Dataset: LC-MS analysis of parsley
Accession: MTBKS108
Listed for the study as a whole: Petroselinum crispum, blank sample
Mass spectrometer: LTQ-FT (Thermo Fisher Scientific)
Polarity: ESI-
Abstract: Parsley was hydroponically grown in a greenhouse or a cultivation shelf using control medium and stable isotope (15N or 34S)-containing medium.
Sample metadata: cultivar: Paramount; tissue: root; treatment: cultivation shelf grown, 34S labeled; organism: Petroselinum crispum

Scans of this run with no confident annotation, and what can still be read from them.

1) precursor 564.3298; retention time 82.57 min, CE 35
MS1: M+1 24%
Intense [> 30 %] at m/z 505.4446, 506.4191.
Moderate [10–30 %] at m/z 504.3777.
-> The ion is C27H51NO9P-. This scan alone may not settle the call. Much of the strong signal is not assigned to this ion.

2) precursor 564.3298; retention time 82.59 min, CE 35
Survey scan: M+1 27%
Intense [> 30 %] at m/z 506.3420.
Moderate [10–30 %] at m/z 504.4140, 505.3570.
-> The ion is C27H51NO9P-. This scan alone may not settle the call.

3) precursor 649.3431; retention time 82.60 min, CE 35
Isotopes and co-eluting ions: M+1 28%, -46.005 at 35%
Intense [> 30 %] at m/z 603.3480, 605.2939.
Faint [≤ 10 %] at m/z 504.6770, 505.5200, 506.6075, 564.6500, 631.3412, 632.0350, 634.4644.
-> Ranked ion formulas (unconfirmed): C26H58N4O8PS2-, score 0.20.

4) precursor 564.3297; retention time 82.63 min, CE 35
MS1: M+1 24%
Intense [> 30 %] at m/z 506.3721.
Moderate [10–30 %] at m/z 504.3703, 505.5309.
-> The ion is C27H51NO9P-. This scan alone may not settle the call. Much of the strong signal is not assigned to this ion.

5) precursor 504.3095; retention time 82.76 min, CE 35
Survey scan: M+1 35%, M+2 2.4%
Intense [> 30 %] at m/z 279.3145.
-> Best ion formula, uncertain: C25H47NO7P-. This ion alone may not settle the call.

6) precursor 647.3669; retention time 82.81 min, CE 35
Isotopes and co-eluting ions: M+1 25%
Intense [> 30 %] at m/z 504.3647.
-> Ranked ion formulas (unconfirmed): C32H55O13-, score 0.15.

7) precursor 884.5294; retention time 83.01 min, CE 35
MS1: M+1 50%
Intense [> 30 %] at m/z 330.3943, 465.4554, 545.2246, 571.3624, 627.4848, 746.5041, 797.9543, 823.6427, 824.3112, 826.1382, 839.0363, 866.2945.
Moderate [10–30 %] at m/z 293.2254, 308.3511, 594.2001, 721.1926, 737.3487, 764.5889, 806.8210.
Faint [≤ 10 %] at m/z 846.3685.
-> Best ion formula, uncertain: C46H79NO13P-. Much of the strong signal is not assigned to this ion.

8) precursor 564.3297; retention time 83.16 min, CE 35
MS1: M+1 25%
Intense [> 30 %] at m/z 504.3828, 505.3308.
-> Best ion formula, uncertain: C27H51NO9P-. This scan alone may not settle the call. Much of the strong signal is not assigned to this ion.

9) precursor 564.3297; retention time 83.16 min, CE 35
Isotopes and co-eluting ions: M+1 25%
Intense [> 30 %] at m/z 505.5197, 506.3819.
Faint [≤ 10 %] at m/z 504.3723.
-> Best ion formula, uncertain: C27H51NO9P-. This scan alone may not settle the call. Much of the strong signal is not assigned to this ion.

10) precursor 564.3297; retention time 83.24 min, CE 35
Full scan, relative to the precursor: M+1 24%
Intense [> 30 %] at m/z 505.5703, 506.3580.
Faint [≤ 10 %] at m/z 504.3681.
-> Best ion formula, uncertain: C27H51NO9P-. This scan alone may not settle the call. Much of the strong signal is not assigned to this ion.

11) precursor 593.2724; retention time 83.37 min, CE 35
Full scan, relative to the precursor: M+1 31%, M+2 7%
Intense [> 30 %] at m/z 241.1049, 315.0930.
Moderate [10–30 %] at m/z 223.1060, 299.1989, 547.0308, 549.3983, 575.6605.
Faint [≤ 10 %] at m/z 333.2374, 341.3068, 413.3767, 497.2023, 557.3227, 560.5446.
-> Ranked ion formulas (unconfirmed): C30H45N2O6S2-, score 0.36.

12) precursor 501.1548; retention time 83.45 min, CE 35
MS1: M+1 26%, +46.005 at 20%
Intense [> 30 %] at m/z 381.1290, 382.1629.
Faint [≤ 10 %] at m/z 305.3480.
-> Ranked ion formulas (unconfirmed): C21H29N2O10S-, score 0.34.

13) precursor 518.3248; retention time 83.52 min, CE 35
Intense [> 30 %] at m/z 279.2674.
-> Best ion formula, uncertain: C26H49NO7P-. This scan alone may not settle the call. The spectrum may be mixed.

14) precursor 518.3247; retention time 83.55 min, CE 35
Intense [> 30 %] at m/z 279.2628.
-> Best ion formula, uncertain: C26H49NO7P-. This scan alone may not settle the call. Much of the strong signal is not assigned to this ion. The spectrum may be mixed.

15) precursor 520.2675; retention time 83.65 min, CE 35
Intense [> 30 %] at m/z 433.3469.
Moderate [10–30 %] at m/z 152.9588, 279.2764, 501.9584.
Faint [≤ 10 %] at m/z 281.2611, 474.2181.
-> Best ion formula, uncertain: C24H43NO9P-. This scan alone may not settle the call. Much of the strong signal is not assigned to this ion. The spectrum may be mixed.

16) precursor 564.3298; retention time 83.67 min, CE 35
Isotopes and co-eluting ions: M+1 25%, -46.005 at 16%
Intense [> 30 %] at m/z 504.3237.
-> Best ion formula, uncertain: C27H51NO9P-. This scan alone may not settle the call. (p = 0.75)

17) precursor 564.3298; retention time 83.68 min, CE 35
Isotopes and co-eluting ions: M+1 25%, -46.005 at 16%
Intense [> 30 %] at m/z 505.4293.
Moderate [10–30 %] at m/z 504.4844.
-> Best ion formula, uncertain: C27H51NO9P-. This scan alone may not settle the call. Much of the strong signal is not assigned to this ion.

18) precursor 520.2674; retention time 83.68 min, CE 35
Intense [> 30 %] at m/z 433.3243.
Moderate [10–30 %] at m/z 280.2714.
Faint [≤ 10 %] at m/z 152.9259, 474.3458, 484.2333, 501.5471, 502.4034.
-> Best ion formula, uncertain: C24H43NO9P-. This scan alone may not settle the call. Much of the strong signal is not assigned to this ion. The spectrum may be mixed.

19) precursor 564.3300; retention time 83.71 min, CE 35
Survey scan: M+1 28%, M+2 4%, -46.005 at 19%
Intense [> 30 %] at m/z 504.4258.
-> Best ion formula, uncertain: C27H51NO9P-. This scan alone may not settle the call. Much of the strong signal is not assigned to this ion.
